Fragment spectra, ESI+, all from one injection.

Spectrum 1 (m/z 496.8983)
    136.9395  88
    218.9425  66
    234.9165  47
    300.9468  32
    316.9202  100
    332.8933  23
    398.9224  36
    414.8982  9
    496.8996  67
Likely inorganic or metal-containing ion. Confidence 0.80. Retention time: 0.4 min.

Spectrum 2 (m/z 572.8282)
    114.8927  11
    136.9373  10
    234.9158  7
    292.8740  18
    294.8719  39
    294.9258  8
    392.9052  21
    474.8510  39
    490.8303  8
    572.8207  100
Likely inorganic or metal-containing ion. Confidence 0.80. Retention time: 0.4 min.

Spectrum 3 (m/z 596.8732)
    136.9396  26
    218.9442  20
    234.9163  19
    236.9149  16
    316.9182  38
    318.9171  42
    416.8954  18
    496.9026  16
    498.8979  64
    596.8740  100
Likely inorganic or metal-containing ion. Confidence 0.80. Retention time: 0.4 min.

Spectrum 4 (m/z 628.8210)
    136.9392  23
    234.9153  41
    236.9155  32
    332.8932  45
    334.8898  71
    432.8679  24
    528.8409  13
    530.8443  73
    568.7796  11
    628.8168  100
Likely inorganic or metal-containing ion. Confidence 0.80. Retention time: 0.4 min.

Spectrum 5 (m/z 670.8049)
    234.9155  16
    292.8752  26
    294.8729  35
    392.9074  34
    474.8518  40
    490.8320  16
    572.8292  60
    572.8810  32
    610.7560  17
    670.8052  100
Likely inorganic or metal-containing ion. Confidence 0.80. Retention time: 0.5 min.

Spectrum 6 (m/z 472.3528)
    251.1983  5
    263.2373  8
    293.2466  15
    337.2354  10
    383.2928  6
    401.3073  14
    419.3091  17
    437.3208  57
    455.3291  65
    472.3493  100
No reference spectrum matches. Ranked ion formulas (unconfirmed): C25H50N3O3S+ (score 0.11, explains 68%). Neutral losses: NH3 to 455.3291. Retention time: 0.6 min.

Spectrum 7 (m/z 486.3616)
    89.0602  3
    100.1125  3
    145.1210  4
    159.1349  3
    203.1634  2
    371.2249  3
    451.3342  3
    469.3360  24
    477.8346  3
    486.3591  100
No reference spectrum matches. Formula: undetermined. Neutral losses: NH3 to 469.3360. By mass alone: 100.1125 C6H14N+, 89.0602 C4H9O2+. Retention time: 0.6 min.

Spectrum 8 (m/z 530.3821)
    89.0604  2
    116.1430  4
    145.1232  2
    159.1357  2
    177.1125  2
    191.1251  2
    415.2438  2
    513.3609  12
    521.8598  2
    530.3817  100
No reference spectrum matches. Formula: undetermined. By mass alone: 116.1430 C7H18N+, 89.0604 C4H9O2+. Retention time: 0.6 min.

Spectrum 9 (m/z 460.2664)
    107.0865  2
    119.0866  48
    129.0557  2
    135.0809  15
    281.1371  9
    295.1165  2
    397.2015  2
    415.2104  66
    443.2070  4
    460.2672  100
Tentative composition C26H38NO6+. Confidence 0.59. Retention time: 0.6 min.

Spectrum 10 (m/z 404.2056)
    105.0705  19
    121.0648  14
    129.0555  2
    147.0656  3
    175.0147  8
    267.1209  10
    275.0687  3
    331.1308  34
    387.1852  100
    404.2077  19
Tentative composition C22H30NO6+. Some main peaks are unassigned, so the spectrum may be mixed. Retention time: 0.7 min.

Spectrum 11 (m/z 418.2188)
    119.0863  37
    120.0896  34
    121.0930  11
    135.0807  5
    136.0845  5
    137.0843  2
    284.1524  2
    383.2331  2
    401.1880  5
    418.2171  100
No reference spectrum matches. Formula: undetermined. By mass alone: 135.0807 C9H11O+, 119.0863 C9H11+. Retention time: 0.7 min.

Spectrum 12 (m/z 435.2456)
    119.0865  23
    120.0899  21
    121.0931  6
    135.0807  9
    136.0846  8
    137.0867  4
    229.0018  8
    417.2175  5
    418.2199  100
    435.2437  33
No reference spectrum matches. Formula: undetermined. Neutral losses: NH3 to 418.2199. By mass alone: 135.0807 C9H11O+. Retention time: 0.7 min.

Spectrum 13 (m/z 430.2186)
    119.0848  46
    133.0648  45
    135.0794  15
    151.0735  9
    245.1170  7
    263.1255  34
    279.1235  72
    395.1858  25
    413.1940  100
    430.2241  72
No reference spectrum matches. Formula: undetermined. Neutral losses: NH3 to 413.1940. By mass alone: 119.0848 C9H11+. Retention time: 0.7 min.

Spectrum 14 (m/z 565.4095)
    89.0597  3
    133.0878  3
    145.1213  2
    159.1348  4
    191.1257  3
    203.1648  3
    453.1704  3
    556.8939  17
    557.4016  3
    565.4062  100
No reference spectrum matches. Formula: undetermined. By mass alone: 89.0597 C4H9O2+. Often a marker: 89.0597 (polyethylene glycol unit); isomers are possible. Retention time: 0.7 min.

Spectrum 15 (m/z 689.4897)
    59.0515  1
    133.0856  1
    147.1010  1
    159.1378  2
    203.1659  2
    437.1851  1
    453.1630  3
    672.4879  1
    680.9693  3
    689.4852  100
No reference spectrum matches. Formula: undetermined. By mass alone: 159.1378 C9H19O2+. Retention time: 0.7 min.

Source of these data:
Species: Homo sapiens
Time: baseline
Material: serum
Treatment: subcutaneous leptin
Method: positive mode QTOF
Clinical group: fatty liver disease (NAFLD)
Title: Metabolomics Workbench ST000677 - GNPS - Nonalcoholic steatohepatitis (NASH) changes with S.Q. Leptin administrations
